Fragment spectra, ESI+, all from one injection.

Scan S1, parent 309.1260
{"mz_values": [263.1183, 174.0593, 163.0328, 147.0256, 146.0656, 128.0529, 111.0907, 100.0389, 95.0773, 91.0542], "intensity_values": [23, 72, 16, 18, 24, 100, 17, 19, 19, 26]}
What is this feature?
Likely benzylpenilloic acid, CC1(C)SC(CNC(=O)Cc2ccccc2)NC1C(=O)O (C15H20N2O3S, [M+H]+). It comes off at 221 s.
Peak assignments: m/z 91.0542 C7H7+ benzyl/tropylium | m/z 100.0389 C4H6NO2+ | m/z 128.0529 C6H10NS+ (loss of C9H11NO3) | m/z 147.0256 C9H7S+ (loss of C6H14N2O3) | m/z 163.0328 C8H7N2S+ (loss of C7H14O3) | m/z 174.0593 C7H12NO2S+ (*CC1NC(C(=O)O)C(C)(C)S1)
Chance of each structure for C15H20N2O3S [M+H]+: benzylpenilloic acid, CC1(C)SC(CNC(=O)Cc2ccccc2)NC1C(=O)O: 0.73 | other: 0.27

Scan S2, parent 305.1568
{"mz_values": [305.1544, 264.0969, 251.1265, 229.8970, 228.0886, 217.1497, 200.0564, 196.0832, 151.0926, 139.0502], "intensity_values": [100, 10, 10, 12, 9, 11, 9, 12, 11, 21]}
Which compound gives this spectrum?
Losses from the precursor: 3 H2O to 251.1265. Fragments with one fitting formula: 139.0502 C6H7N2O2+. No confident formula. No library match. It comes off at 580 s.

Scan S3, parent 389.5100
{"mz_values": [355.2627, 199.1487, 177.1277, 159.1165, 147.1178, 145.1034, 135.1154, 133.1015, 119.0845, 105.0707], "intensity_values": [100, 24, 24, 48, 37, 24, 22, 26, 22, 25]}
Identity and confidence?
Fragments with one fitting formula: 159.1165 C12H15+, 147.1178 C11H15+, 133.1015 C10H13+, 105.0707 C8H9+. No confident formula. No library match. It comes off at 301 s.

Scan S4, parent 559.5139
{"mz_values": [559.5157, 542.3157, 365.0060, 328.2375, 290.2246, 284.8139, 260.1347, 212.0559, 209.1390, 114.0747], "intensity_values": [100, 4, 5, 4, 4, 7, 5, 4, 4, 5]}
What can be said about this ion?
Best ion formula, uncertain: C34H68N2NaO2+. This ion alone may not settle the call. It comes off at 563 s.

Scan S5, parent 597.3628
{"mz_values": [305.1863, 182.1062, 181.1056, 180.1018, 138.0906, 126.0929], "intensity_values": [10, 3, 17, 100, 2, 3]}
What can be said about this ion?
[M+H]+ of C33H48N4O6; best candidate, uncertain: Stercobilinogen, CCC1C(=O)NC(Cc2[nH]c(Cc3[nH]c(CC4NC(=O)C(C)C4CC)c(C)c3CCC(=O)O)c(CCC(=O)O)c2C)C1C. Likely class: Tetrapyrroles and derivatives. It comes off at 342 s.
Peak assignments: m/z 180.1018 C10H14NO2+ | m/z 305.1863 C17H25N2O3+
Chance of each structure for C33H48N4O6 [M+H]+: Stercobilinogen, CCC1C(=O)NC(Cc2[nH]c(Cc3[nH]c(CC4NC(=O)C(C)C4CC)c(C)c3CCC(=O)O)c(CCC(=O)O)c2C)C1C: 0.69 | other: 0.31

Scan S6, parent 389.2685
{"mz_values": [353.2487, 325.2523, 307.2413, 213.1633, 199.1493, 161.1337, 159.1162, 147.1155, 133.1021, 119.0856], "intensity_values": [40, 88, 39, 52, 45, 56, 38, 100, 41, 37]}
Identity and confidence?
Composition C24H37O4+; not identified further. It comes off at 362 s.

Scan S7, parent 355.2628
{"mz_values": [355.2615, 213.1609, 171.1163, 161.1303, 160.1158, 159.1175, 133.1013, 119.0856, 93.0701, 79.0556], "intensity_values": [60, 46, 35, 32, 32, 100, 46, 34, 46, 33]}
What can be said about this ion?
Composition C24H35O2+; not identified further. May be an in-source fragment. It comes off at 295 s.

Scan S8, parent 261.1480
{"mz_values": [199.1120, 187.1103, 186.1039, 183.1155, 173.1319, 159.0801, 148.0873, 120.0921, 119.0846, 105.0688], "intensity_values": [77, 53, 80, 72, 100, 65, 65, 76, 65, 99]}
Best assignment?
Fragments with one fitting formula: 173.1319 C13H17+. No confident formula. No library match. It comes off at 291 s.

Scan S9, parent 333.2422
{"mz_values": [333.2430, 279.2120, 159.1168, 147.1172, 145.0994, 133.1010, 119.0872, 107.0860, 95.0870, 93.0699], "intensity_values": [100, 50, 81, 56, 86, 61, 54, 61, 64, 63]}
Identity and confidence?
Composition C21H33O3+; not identified further. This scan alone may not settle the call. It comes off at 288 s.

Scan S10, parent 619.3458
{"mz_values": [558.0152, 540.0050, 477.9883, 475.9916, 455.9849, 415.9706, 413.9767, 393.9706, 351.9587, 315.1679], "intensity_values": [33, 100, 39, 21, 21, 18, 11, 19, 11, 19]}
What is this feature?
Composition C33H48N4NaO6+; not identified further. This ion alone may not settle the call. Much of the strong signal is not assigned to this ion. It comes off at 341 s.

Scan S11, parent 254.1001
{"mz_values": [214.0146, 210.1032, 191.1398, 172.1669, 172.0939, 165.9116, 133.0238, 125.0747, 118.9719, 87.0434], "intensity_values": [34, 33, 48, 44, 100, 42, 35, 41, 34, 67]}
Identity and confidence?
Fragments with one fitting formula: 87.0434 C4H7O2+. No confident formula. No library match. It comes off at 486 s.

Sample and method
Organism or sample type: Rattus norvegicus
Mass spectrometer: maXis
This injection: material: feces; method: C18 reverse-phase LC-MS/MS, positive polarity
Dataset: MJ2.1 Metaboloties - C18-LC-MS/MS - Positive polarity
Keywords: MJ2.1 metabolites
